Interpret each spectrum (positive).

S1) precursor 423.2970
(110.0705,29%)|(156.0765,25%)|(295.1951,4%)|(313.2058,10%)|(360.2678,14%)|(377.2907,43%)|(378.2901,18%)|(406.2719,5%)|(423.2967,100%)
Best ion formula, uncertain: C22H39N4O4+. Estimated probability 0.59. RT 4.2 min.
Ranked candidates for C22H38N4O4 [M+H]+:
- CCCCCCCCCCCCC(=O)NCCC(=O)NC(Cc1cnc[nH]1)C(=O)O: 0.09
- CCCCCCCCCCC(=O)NC(C(=O)NC(Cc1cnc[nH]1)C(=O)O)C(C)C (in silico): 0.04
- CC(C)CCCCCCCC(=O)NC(C(=O)NC(Cc1cnc[nH]1)C(=O)O)C(C)C (in silico): 0.03
- not listed: 0.84
Peaks:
- 423.2967 = C22H39N4O4+ precursor
- 377.2907 = C21H37N4O2+
- 156.0765 = C6H10N3O2+
- 110.0705 = C5H8N3+

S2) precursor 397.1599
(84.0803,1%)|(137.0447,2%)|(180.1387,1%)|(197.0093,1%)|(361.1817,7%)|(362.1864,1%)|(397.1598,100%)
Neutral losses: HCl to 361.1817. Fragments with one fitting formula: 84.0803 C5H10N+. Often a marker: 84.0803 (lysine or pipecolate immonium); isomers are possible. RT 3.8 min.

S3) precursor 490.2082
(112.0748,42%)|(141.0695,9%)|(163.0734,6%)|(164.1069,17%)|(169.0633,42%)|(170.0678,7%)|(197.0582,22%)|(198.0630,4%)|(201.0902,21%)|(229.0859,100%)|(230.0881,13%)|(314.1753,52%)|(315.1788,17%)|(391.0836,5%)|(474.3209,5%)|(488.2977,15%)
Ion C25H32NO9+, likely [M+H]+ of C25H31NO9; structure open. Estimated probability 0.88. RT 5.4 min.
Ranked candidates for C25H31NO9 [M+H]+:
- COc1cc(C=CC=CC=CC(=O)N2CCCCC2)ccc1OC1OC(C(=O)O)C(O)C(O)C1O (in silico): 0.15
- not listed: 0.85
Peaks:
- 314.1753 = C19H24NO3+
- 229.0859 = C14H13O3+
- 201.0902 = C13H13O2+
- 197.0582 = C13H9O2+
- 169.0633 = C12H9O+
- 164.1069 = C10H14NO+
- 141.0695 = C11H9+
- 112.0748 = C6H10NO+

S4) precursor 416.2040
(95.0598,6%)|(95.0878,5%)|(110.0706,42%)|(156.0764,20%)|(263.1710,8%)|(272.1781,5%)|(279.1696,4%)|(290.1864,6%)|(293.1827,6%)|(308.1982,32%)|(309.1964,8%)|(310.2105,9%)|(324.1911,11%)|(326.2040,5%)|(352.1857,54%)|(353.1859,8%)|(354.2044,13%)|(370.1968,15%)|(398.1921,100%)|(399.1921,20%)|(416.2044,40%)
Neutral losses: H2O to 398.1921, CH2O2 to 370.1968, CH2O2 + H2O to 352.1857. Fragments with one fitting formula: 95.0598 C5H7N2+. RT 2.9 min.

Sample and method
Organism: Homo sapiens
MS platform: maXis
Preparation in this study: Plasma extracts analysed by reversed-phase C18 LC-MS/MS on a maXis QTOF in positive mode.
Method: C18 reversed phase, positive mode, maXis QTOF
Material: blood plasma
Dataset: ONR - Human-Plasma - QTOF
